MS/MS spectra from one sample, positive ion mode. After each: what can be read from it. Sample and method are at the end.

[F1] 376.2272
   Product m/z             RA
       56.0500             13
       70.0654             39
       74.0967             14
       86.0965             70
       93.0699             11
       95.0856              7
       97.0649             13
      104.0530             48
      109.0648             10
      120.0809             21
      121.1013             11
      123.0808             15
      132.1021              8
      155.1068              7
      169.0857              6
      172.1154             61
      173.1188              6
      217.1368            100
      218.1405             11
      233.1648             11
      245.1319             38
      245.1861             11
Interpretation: Candidate ion formulas, none certain: C17H34N3O4S+ 0.34. Low-mass fragments fit 155.1068 C9H15O2+, 132.1021 C6H14NO2+, 123.0808 C8H11O+, 121.1013 C9H13+, 120.0809 C8H10N+, 109.0648 C7H9O+, 97.0649 C6H9O+, 95.0856 C7H11+, 93.0699 C7H9+, 86.0965 C5H12N+, 74.0967 C4H12N+, 70.0654 C4H8N+, 56.0500 C3H6N+. Retention 2.8 min.

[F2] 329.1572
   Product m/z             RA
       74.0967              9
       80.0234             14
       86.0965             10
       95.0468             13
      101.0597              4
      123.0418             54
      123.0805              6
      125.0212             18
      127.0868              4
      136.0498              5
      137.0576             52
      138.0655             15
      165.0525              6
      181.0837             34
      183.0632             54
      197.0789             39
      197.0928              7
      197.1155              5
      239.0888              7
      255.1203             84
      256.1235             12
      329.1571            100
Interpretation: Low-mass fragments fit 127.0868 C6H11N2O+, 123.0805 C8H11O+, 86.0965 C5H12N+, 74.0967 C4H12N+. Retention 2.9 min.

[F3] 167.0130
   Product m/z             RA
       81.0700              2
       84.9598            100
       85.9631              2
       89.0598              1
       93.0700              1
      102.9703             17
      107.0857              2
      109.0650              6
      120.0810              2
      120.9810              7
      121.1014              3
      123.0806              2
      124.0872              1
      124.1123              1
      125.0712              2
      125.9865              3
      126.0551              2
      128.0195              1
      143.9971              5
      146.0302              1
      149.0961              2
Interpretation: Reads as inorganic or metal-containing ion. (p = 0.80). Retention 2.9 min.

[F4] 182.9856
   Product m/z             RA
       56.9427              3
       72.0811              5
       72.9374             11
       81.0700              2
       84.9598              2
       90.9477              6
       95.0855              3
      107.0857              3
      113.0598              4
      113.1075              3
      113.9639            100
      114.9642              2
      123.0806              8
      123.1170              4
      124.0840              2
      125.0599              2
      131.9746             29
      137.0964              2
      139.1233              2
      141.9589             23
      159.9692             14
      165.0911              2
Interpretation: Reads as inorganic or metal-containing ion. (p = 0.80). Retention 2.9 min.

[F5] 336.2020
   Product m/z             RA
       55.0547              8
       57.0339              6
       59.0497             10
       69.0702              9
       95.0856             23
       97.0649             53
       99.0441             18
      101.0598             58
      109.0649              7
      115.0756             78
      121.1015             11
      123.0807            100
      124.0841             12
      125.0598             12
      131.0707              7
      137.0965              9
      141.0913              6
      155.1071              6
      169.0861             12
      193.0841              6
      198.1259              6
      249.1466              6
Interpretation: Likely formula C15H26O7 ([M+NH4]+, ion C15H30NO7+). (p = 0.83). Retention 2.9 min.
Peaks: 55.0547 = C4H7+ | 57.0339 = C3H5O+ | 59.0497 = C3H7O+ | 69.0702 = C5H9+ | 95.0856 = C7H11+ | 97.0649 = C6H9O+ | 99.0441 = C5H7O2+ | 101.0598 = C5H9O2+ | 109.0649 = C7H9O+ | 115.0756 = C6H11O2+ | 121.1015 = C9H13+ | 123.0807 = C8H11O+ | 125.0598 = C7H9O2+ | 131.0707 = C6H11O3+ | 137.0965 = C9H13O+ | 141.0913 = C8H13O2+ | 155.1071 = C9H15O2+ | 169.0861 = C9H13O3+

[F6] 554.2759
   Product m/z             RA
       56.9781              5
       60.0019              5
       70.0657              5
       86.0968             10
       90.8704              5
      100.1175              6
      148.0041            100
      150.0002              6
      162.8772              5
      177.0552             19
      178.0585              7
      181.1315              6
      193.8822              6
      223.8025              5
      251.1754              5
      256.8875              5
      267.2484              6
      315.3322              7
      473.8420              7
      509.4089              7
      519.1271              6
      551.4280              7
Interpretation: Best ion formula, uncertain: C26H45NNaO8S+. (p = 0.55). Retention 2.9 min.
Peaks: 70.0657 = C4H8N+ | 86.0968 = C5H12N+ | 148.0041 = C2H7NNaO3S+ | 177.0552 = C10H9O3+

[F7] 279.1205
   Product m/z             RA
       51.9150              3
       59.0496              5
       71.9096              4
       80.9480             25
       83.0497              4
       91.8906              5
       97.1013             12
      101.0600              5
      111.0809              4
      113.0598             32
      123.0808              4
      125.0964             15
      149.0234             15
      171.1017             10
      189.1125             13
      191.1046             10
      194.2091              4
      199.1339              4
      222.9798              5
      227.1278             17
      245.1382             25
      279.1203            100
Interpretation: Likely formula C13H20O5 ([M+Na]+, ion C13H20NaO5+). This scan alone may not settle the call. (p = 0.72). Retention 2.9 min.
Peaks: 59.0496 = C3H7O+ | 83.0497 = C5H7O+ | 97.1013 = C7H13+ | 101.0600 = C5H9O2+ | 111.0809 = C7H11O+ | 113.0598 = C6H9O2+ | 123.0808 = C8H11O+ | 125.0964 = C8H13O+ | 149.0234 = C8H5O3+ | 171.1017 = C9H15O3+ | 189.1125 = C9H17O4+ | 191.1046 = C10H16NaO2+ | 199.1339 = C11H19O3+ | 227.1278 = C12H19O4+ | 279.1203 = C13H20NaO5+ precursor

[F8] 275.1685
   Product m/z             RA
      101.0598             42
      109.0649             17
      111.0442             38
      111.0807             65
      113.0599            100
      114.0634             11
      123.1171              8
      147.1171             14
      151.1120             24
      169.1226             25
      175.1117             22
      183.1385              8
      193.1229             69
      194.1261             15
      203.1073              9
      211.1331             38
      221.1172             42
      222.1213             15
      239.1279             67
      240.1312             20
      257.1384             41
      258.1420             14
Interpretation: Likely formula C13H20O5 ([M+NH4]+, ion C13H24NO5+). What was isolated is the M+1 isotope of that ion. (p = 0.81). Retention 2.9 min.

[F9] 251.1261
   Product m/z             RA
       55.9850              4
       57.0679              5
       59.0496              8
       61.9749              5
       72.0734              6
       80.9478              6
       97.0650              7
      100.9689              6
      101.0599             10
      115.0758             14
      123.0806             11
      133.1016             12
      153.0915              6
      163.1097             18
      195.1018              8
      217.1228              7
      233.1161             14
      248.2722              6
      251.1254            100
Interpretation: Best ion formula, uncertain: C12H20NaO4+. This scan alone may not settle the call. (p = 0.87). Retention 3.0 min.
Peaks: 59.0496 = C3H7O+ | 97.0650 = C6H9O+ | 101.0599 = C5H9O2+ | 115.0758 = C6H11O2+ | 123.0806 = C8H11O+ | 133.1016 = C10H13+ | 153.0915 = C9H13O2+ | 163.1097 = C9H16NaO+ | 195.1018 = C11H15O3+ | 233.1161 = C12H18NaO3+ | 251.1254 = C12H20NaO4+ precursor

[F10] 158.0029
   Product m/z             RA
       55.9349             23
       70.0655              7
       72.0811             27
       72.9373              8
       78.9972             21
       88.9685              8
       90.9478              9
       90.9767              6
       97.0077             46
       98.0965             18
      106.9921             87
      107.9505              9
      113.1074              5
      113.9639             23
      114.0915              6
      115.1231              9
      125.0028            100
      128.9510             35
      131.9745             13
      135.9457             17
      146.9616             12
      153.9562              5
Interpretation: No confident match or formula. Retention 3.0 min.

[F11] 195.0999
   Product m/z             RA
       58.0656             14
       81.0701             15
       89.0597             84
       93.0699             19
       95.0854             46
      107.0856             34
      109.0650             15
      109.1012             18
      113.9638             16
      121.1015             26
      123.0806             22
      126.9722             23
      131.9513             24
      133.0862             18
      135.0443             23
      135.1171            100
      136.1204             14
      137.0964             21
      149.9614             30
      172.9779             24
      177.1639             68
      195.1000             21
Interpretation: Best ion formula, uncertain: C9H16NaO3+. The call may need more than this one scan. (p = 0.73). Retention 3.0 min.
Peaks: 81.0701 = C6H9+ | 89.0597 = C4H9O2+ | 93.0699 = C7H9+ | 95.0854 = C7H11+ | 107.0856 = C8H11+ | 109.0650 = C7H9O+ | 109.1012 = C8H13+ | 121.1015 = C9H13+ | 123.0806 = C8H11O+ | 133.0862 = C6H13O3+ | 137.0964 = C9H13O+ | 195.1000 = C9H16NaO3+ precursor

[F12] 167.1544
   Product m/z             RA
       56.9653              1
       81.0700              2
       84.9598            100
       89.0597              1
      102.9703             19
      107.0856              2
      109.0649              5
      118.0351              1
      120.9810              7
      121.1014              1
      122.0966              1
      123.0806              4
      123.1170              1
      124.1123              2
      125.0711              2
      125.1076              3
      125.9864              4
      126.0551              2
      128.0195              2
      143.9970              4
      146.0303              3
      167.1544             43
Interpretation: Best ion formula, uncertain: C10H19N2+. The call may need more than this one scan. Some main peaks are unassigned, so the spectrum may be mixed. Retention 3.0 min.

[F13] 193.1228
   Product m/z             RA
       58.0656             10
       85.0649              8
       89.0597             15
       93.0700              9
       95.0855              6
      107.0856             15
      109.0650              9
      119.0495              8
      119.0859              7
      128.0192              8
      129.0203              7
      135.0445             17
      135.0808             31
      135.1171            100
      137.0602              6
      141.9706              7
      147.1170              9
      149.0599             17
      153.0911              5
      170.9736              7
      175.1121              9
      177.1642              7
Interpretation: Likely formula C12H16O2 ([M+H]+, ion C12H17O2+). (p = 0.75). Retention 3.0 min.
Peaks: 85.0649 = C5H9O+ | 93.0700 = C7H9+ | 95.0855 = C7H11+ | 107.0856 = C8H11+ | 109.0650 = C7H9O+ | 119.0495 = C8H7O+ | 119.0859 = C9H11+ | 135.0445 = C8H7O2+ | 135.0808 = C9H11O+ | 135.1171 = C10H15+ | 137.0602 = C8H9O2+ | 147.1170 = C11H15+ | 149.0599 = C9H9O2+ | 153.0911 = C9H13O2+ | 175.1121 = C12H15O+

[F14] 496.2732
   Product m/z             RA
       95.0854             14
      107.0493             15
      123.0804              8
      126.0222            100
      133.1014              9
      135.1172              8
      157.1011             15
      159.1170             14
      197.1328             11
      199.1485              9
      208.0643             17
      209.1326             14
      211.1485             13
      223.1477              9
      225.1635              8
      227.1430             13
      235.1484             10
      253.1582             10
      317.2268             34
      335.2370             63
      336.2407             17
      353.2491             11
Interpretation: [M+H-H2O]+ of C26H43NO7S; probably CC(CCC(=O)NCCS(=O)(=O)O)C1CCC2C3C(O)CC4CC(=O)CCC4(C)C3CC(O)C12C or a near isomer. Likely class: Steroids and steroid derivatives. (p = 0.83). Retention 3.0 min.
Candidates, with the chance of each: CC(CCC(=O)NCCS(=O)(=O)O)C1CCC2C3C(O)CC4CC(=O)CCC4(C)C3CC(O)C12C as [M+H-H2O]+, p=0.19 | CC(CCC(=O)NCCS(=O)(=O)O)C1CCC2C3CCC4CC(=O)CCC4(C)C3=CC(O)C12C as [M+H]+ (in silico), p=0.11 | not listed, p=0.70
Peaks: 95.0854 = C7H11+ | 107.0493 = C7H7O+ | 123.0804 = C8H11O+ | 126.0222 = C2H8NO3S+ | 133.1014 = C10H13+ | 135.1172 = C10H15+ | 157.1011 = C12H13+ | 159.1170 = C12H15+ | 197.1328 = C15H17+ | 199.1485 = C15H19+ | 208.0643 = C7H14NO4S+ | 209.1326 = C16H17+ | 211.1485 = C16H19+ | 223.1477 = C17H19+ | 225.1635 = C17H21+ | 227.1430 = C16H19O+ | 235.1484 = C18H19+ | 253.1582 = C18H21O+ | 317.2268 = C24H29+ | 335.2370 = C24H31O+ | 353.2491 = C24H33O2+

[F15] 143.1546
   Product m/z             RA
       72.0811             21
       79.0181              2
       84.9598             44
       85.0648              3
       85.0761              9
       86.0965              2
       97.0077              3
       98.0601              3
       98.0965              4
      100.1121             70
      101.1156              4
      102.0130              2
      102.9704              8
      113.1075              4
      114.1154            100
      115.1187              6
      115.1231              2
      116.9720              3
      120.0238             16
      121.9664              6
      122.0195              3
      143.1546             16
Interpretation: Likely formula C8H18N2 ([M+H]+, ion C8H19N2+). (p = 0.74). Retention 3.1 min.
Peaks: 72.0811 = C4H10N+ | 85.0761 = C4H9N2+ | 100.1121 = C6H14N+ | 143.1546 = C8H19N2+ precursor

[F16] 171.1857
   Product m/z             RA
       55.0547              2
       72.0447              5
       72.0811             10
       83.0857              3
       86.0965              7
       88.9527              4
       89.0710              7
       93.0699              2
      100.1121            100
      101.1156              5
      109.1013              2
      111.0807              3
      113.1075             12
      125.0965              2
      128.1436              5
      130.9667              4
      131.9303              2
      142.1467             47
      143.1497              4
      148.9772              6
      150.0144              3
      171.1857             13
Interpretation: Likely formula C10H22N2 ([M+H]+, ion C10H23N2+). (p = 0.89). Retention 3.1 min.
Candidates for C10H22N2 [M+H]+, with the chance of each: N,N,N',N'-tetraethylethene-1,2-diamine, CCN(C=CN(CC)CC)CC, p=0.17 | not listed, p=0.83
Peaks: 72.0811 = C4H10N+ | 86.0965 = C5H12N+ | 100.1121 = C6H14N+ | 113.1075 = C6H13N2+ | 128.1436 = C8H18N+ | 171.1857 = C10H23N2+ precursor

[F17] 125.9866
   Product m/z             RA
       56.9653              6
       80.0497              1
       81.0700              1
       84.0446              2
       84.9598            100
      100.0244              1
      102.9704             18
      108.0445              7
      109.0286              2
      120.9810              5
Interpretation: Reads as calcium adduct ion (CaC3H4NO2+). (p = 0.65). Retention 3.1 min.

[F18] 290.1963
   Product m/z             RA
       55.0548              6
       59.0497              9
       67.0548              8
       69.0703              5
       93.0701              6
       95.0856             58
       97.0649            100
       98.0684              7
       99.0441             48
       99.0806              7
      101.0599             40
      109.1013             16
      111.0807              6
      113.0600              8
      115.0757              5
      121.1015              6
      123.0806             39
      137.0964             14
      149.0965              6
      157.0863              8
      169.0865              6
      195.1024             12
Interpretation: Likely formula C14H24O5 ([M+NH4]+, ion C14H28NO5+). This scan alone may not settle the call. (p = 0.90). Retention 3.1 min.
Peaks: 55.0548 = C4H7+ | 59.0497 = C3H7O+ | 67.0548 = C5H7+ | 69.0703 = C5H9+ | 93.0701 = C7H9+ | 95.0856 = C7H11+ | 97.0649 = C6H9O+ | 99.0441 = C5H7O2+ | 99.0806 = C6H11O+ | 101.0599 = C5H9O2+ | 109.1013 = C8H13+ | 111.0807 = C7H11O+ | 113.0600 = C6H9O2+ | 115.0757 = C6H11O2+ | 121.1015 = C9H13+ | 123.0806 = C8H11O+ | 137.0964 = C9H13O+ | 149.0965 = C10H13O+ | 157.0863 = C8H13O3+ | 195.1024 = C11H15O3+

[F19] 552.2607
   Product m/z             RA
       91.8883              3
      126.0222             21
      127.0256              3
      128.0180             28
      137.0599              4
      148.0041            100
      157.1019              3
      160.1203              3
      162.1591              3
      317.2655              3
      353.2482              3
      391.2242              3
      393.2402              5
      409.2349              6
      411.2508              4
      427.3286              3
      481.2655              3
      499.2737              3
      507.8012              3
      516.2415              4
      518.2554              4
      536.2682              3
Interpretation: Likely formula C26H43NO8S ([M+Na]+, ion C26H43NNaO8S+). (p = 0.70). Retention 3.2 min.
Candidates for C26H43NO8S [M+Na]+, with the chance of each: CC(CCC(=O)NCCS(=O)(=O)O)C1CCC2C3C(O)C(O)C4CC(=O)CCC4(C)C3CC(O)C12C, p=0.19 | not listed, p=0.81
Peaks: 126.0222 = C2H8NO3S+ | 137.0599 = C8H9O2+ | 148.0041 = C2H7NNaO3S+ | 411.2508 = C24H36NaO4+

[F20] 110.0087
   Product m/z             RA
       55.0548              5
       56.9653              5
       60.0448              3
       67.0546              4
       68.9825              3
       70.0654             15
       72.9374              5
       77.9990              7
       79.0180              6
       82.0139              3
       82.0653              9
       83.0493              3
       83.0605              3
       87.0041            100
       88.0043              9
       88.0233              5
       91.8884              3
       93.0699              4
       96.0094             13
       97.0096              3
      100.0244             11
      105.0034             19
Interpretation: Reads as magnesium adduct ion (MgC3H4NO2+). (p = 0.94). Retention 3.2 min.

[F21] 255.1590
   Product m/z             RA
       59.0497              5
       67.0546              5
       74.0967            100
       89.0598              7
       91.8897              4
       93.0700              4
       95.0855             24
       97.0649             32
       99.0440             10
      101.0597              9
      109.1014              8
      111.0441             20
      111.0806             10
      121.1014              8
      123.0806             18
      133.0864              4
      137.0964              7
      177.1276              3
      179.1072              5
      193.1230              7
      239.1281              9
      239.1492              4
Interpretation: Likely formula C14H22O4 ([M+H]+, ion C14H23O4+). (p = 0.85). Retention 3.2 min.
Peaks: 59.0497 = C3H7O+ | 67.0546 = C5H7+ | 95.0855 = C7H11+ | 97.0649 = C6H9O+ | 99.0440 = C5H7O2+ | 101.0597 = C5H9O2+ | 109.1014 = C8H13+ | 111.0441 = C6H7O2+ | 111.0806 = C7H11O+ | 121.1014 = C9H13+ | 123.0806 = C8H11O+ | 137.0964 = C9H13O+ | 179.1072 = C11H15O2+ | 193.1230 = C12H17O2+ | 239.1281 = C13H19O4+

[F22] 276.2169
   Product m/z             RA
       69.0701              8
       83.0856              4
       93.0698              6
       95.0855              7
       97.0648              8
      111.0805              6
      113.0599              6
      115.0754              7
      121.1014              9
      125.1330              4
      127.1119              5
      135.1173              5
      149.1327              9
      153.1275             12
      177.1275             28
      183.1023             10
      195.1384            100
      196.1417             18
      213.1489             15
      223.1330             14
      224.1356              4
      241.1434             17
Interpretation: Likely formula C14H26O4 ([M+NH4]+, ion C14H30NO4+). (p = 0.77). Retention 3.2 min.
Peaks: 69.0701 = C5H9+ | 83.0856 = C6H11+ | 93.0698 = C7H9+ | 95.0855 = C7H11+ | 97.0648 = C6H9O+ | 111.0805 = C7H11O+ | 113.0599 = C6H9O2+ | 115.0754 = C6H11O2+ | 121.1014 = C9H13+ | 125.1330 = C9H17+ | 127.1119 = C8H15O+ | 135.1173 = C10H15+ | 149.1327 = C11H17+ | 177.1275 = C12H17O+ | 195.1384 = C12H19O2+ | 213.1489 = C12H21O3+

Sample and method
Organism: Mus musculus
Acquired on: Q Exactive
Study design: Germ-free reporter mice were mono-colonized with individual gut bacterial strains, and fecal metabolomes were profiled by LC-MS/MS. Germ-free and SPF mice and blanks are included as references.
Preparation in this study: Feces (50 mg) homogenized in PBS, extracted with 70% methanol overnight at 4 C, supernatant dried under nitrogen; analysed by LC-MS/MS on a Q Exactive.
Material: feces
Treatment: mono-colonized with Acinetobacter lwoffii
Title: Mono-Colonized GF Reporter Mice
Tags: Germ-free, Mouse
